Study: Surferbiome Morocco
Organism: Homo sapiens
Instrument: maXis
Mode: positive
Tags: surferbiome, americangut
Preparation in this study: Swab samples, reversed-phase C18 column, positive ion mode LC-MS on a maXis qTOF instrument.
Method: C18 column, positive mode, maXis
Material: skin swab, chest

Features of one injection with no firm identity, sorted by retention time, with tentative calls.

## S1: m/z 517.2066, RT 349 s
(149.060,100) (C9H9O2+)
(193.089,30) (C11H13O3+)
(307.120,23) (C16H19O6+)
(105.036,15) (C7H5O+)
(184.073,14)
(263.204,12) (C17H27O2+)
(351.146,12) (C18H23O7+)
(267.166,10)
(80.056,8)
(190.117,8)
(344.207,8)
(149.097,7) (C10H13O+)
(515.332,7)
(213.114,7) (C11H17O4+)
(149.003,7)
(221.148,7)
(498.351,7)
(263.162,7)
(87.047,7) (C4H7O2+)
(364.242,7)
(232.125,7)
(194.091,7)
(419.296,7)
(261.156,6)
(139.073,6)
(215.193,6)
(295.746,6)
(413.382,6)
Ion formula probably C27H33O10+. This ion alone may not settle the call. Confidence 0.52.

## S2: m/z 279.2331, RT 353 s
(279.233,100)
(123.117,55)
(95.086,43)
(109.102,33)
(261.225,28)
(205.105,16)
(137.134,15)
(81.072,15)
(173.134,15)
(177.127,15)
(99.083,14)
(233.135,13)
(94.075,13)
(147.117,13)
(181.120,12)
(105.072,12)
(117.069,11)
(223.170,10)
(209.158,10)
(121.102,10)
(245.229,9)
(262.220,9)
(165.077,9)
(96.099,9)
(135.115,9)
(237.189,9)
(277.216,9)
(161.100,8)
Composition C18H31O2+; not identified further.

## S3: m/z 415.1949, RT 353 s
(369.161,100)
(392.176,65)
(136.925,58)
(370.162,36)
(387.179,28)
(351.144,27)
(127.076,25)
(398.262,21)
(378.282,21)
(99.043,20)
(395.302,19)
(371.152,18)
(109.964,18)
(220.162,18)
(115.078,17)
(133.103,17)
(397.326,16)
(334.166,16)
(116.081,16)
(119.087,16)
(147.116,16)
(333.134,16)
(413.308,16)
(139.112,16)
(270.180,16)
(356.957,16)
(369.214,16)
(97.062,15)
Fragments with one fitting formula: 133.103 C10H13+, 119.087 C9H11+. Formula: undetermined. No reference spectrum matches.

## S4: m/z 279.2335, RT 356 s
(279.233,100) (C18H31O2+ precursor)
(95.086,43) (C7H11+)
(137.134,19) (C10H17+)
(109.103,17) (C8H13+)
(123.119,16) (C9H15+)
(81.071,14) (C6H9+)
(223.171,11) (C14H23O2+ (loss of C4H8))
(209.155,10) (C13H21O2+ (loss of C5H10))
(195.140,8) (C12H19O2+ (loss of C6H12))
(151.149,7) (C11H19+)
(177.127,6) (C12H17O+)
(107.086,6) (C8H11+)
(96.089,5)
(261.221,5) (C18H29O+ (loss of H2O))
(187.148,5)
(97.103,5) (C7H13+)
(243.209,4)
(149.134,4) (C11H17+)
(121.104,4)
(173.135,3)
(165.131,3)
(181.122,3) (C11H17O2+ (loss of C7H14))
(191.145,3) (C13H19O+ (loss of C5H12O))
(159.117,3)
(93.070,3) (C7H9+)
(167.107,3) (C10H15O2+)
(165.166,3) (C12H21+)
(119.088,3)
Likely the lipid FA 18:3 (C18H30O2, [M+H]+). Confidence 0.81.

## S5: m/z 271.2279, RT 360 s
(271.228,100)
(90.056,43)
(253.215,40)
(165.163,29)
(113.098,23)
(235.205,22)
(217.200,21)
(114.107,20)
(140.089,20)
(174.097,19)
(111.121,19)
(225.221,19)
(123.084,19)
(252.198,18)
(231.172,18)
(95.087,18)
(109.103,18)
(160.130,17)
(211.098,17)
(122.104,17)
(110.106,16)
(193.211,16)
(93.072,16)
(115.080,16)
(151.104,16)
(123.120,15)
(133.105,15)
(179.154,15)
Ion formula probably C16H31O3+. Some main peaks are unassigned, so the spectrum may be mixed.

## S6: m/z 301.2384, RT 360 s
(209.192,100) (C14H25O+ (loss of C3H8O3))
(191.182,77) (C14H23+)
(283.230,48) (C17H31O3+ (loss of H2O))
(109.103,29) (C8H13+)
(135.117,26) (C10H15+)
(227.201,15) (C14H27O2+ (loss of C3H6O2))
(95.087,13) (C7H11+)
(192.184,13)
(121.102,13) (C9H13+)
(210.195,12)
(263.234,11)
(125.097,11) (C8H13O+)
(123.119,10) (C9H15+)
(97.066,10) (C6H9O+)
(139.117,9)
(282.172,9)
(209.985,9)
(185.156,9) (C11H21O2+)
(210.235,9)
(129.056,9) (C6H9O3+)
(255.235,9) (C16H31O2+ (loss of CH2O2))
(165.089,8)
(101.059,8) (C5H9O2+)
(107.085,8) (C8H11+)
(97.105,8)
(143.106,8) (C8H15O2+)
(283.265,8)
(98.111,8)
Ion C17H33O4+, likely [M+H]+ of C17H32O4; structure open. Likely class: Glycerolipids. Confidence 0.80.

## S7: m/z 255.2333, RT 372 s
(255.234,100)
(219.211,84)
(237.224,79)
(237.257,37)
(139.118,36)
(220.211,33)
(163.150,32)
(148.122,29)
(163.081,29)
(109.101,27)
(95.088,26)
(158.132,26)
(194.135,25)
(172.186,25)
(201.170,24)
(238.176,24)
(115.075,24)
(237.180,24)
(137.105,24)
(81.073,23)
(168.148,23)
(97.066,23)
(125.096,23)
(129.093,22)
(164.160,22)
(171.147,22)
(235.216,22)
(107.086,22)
Composition C16H31O2+; not identified further. Some main peaks are unassigned, so the spectrum may be mixed.

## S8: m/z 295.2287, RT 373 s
(277.218,100) (C18H29O2+ (loss of H2O))
(151.112,17) (C10H15O+)
(295.227,16) (C18H31O3+ precursor)
(278.220,11)
(147.117,8) (C11H15+)
(93.071,8) (C7H9+)
(161.133,6) (C12H17+)
(133.102,6) (C10H13+)
(231.212,6) (C17H27+ (loss of CH2O2 + H2O))
(135.117,6) (C10H15+)
(259.208,5) (C18H27O+ (loss of 2 H2O))
(171.107,5)
(249.224,4) (C17H29O+ (loss of CH2O2))
(125.096,4) (C8H13O+)
(193.123,4)
(95.086,4)
(95.051,3)
(241.196,3)
(207.140,3)
(175.147,3)
(260.209,3)
(105.071,3)
(279.229,3)
(165.128,3)
(109.103,3)
(137.136,3)
(152.117,3)
(153.090,3)
Likely the lipid FA 18:3;O (C18H30O3, [M+H]+). Confidence 0.73.

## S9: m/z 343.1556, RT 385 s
(163.077,100) (C10H11O2+)
(105.035,30) (C7H5O+)
(164.079,11)
(341.266,7)
(341.215,4)
(240.233,4)
(106.036,3)
(91.056,2)
Likely Di(propylene glycol) dibenzoate, CC(COCC(C)OC(=O)c1ccccc1)OC(=O)c1ccccc1 or a close isomer (C20H22O5, [M+H]+). Likely class: Benzene and substituted derivatives. Confidence 0.84.
Ranked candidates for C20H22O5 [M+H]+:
- Di(propylene glycol) dibenzoate, CC(COCC(C)OC(=O)c1ccccc1)OC(=O)c1ccccc1, p=0.39
- 2-(2-benzoyloxypropoxy)propyl benzoate, CC(COC(=O)c1ccccc1)OCC(C)OC(=O)c1ccccc1, p=0.11
- 3-(3-benzoyloxypropoxy)propyl benzoate, O=C(OCCCOCCCOC(=O)c1ccccc1)c1ccccc1, p=0.10
- 2-(1-benzoyloxypropan-2-yloxy)propyl benzoate, CC(COC(=O)c1ccccc1)OC(C)COC(=O)c1ccccc1, p=0.09
- none of these, p=0.31

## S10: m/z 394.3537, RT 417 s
(377.328,100) (C21H45O5+ (loss of NH3))
(195.124,33) (C8H19O5+)
(378.331,23)
(133.087,15)
(89.061,12)
(394.352,7)
(392.350,6)
(177.113,6)
(379.328,5)
(377.375,5)
(271.263,4)
(196.126,3)
(178.117,3)
(151.097,2)
(157.101,2)
(197.125,2)
(333.301,2)
Ion C21H48NO5+, likely [M+NH4]+ of C21H44O5; structure open. Likely class: Organooxygen compounds. Confidence 0.89.
Ranked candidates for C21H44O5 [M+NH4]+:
- 2-[2-[2-(2-tridecoxyethoxy)ethoxy]ethoxy]ethanol, CCCCCCCCCCCCCOCCOCCOCCOCCO, p=0.25
- 2-[2-[2-[2-(11-methyldodecoxy)ethoxy]ethoxy]ethoxy]ethanol, CC(C)CCCCCCCCCCOCCOCCOCCOCCO, p=0.03
- none of these, p=0.72

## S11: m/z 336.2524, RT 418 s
(336.254,100) (C18H35NNaO3+ precursor)
(294.204,10) (C15H29NNaO3+ (loss of C3H6))
(295.205,2)
(151.098,2)
(112.036,1)
(153.093,1) (C9H13O2+)
(89.061,1)
(85.105,1)
(133.071,1)
(130.066,1)
(324.678,1)
(245.198,1)
(319.291,1)
(313.045,1)
(301.718,1)
(304.060,1)
(292.212,1)
(155.149,1)
(253.995,1)
(254.213,1)
(97.104,1) (C7H13+)
(300.264,1)
(86.100,1)
(120.007,1)
(173.139,1)
(294.282,1)
(152.101,1)
(181.126,1)
Ion C18H35NNaO3+, likely [M+Na]+ of C18H35NO3; structure open. This ion alone may not settle the call. Confidence 0.71.

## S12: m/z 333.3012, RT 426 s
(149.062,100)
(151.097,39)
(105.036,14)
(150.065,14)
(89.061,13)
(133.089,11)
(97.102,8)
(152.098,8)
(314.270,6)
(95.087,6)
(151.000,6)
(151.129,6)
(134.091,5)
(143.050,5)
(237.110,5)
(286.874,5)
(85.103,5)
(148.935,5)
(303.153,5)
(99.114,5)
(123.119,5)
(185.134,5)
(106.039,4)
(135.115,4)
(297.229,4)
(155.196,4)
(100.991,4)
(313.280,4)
Composition C19H41O4+; not identified further. A better scan would help confirm this. Some main peaks are unassigned, so the spectrum may be mixed.

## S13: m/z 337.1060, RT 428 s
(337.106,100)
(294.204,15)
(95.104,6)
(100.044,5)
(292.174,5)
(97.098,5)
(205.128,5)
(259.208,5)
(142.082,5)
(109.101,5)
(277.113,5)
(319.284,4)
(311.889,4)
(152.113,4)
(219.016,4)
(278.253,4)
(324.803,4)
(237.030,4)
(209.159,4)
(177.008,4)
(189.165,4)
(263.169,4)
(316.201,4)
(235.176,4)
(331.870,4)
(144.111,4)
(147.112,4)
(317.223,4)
Composition C18H18NaO5+; not identified further. This ion alone may not settle the call.

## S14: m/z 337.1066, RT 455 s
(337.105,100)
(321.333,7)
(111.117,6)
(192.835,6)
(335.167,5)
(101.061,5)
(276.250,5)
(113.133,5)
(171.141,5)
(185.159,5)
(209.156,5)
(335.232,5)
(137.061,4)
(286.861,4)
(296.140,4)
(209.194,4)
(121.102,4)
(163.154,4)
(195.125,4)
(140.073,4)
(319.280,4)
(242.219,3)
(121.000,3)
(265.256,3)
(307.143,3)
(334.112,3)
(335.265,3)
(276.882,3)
Composition C18H18NaO5+; not identified further. This ion alone may not settle the call.

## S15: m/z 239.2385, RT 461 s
(85.102,100) (C6H13+)
(95.089,68)
(83.087,50) (C6H11+)
(239.240,36) (C16H31O+ precursor)
(163.077,32)
(123.118,30) (C9H15+)
(109.104,29) (C8H13+)
(99.119,26) (C7H15+)
(81.069,25) (C6H9+)
(85.044,22)
(198.027,22)
(113.133,21) (C8H17+)
(127.155,18)
(221.229,18) (C16H29+ (loss of H2O))
(84.091,17)
(196.940,16)
(79.058,16)
(97.102,16) (C7H13+)
(121.094,16)
(203.057,15)
(222.223,15)
(223.838,14)
(164.127,14)
(194.046,13)
(105.038,12)
(137.134,12) (C10H17+)
(125.132,11) (C9H17+)
(151.146,10)
Composition C16H31O+; not identified further. A better scan would help confirm this. Confidence 0.96.

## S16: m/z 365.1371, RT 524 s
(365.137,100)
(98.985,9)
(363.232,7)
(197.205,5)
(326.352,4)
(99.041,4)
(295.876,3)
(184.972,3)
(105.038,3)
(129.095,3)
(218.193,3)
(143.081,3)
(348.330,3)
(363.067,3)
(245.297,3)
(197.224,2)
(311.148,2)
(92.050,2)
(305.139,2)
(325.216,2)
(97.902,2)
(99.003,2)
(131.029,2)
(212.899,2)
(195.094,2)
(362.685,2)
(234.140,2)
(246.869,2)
Ion formula probably C20H22NaO5+. This ion alone may not settle the call.

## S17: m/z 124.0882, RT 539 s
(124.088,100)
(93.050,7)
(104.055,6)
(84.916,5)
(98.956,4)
Ion formula probably C6H10N3+. Possibly formed in the source.

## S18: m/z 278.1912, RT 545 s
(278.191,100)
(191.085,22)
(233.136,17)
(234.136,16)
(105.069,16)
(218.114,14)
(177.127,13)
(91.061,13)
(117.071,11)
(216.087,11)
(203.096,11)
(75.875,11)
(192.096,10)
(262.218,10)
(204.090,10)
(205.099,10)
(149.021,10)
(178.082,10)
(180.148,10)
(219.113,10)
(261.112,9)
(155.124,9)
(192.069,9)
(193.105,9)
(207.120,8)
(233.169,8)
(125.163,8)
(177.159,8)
Composition C20H24N+; not identified further.

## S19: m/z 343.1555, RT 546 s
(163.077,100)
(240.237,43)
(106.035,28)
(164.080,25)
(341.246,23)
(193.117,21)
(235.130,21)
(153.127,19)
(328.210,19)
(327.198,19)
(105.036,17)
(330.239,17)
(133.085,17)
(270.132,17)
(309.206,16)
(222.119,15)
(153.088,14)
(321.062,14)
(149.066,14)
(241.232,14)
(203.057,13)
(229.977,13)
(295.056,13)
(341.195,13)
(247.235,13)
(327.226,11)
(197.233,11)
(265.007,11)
Ion formula probably C20H23O5+. Some main peaks are unassigned, so the spectrum may be mixed.
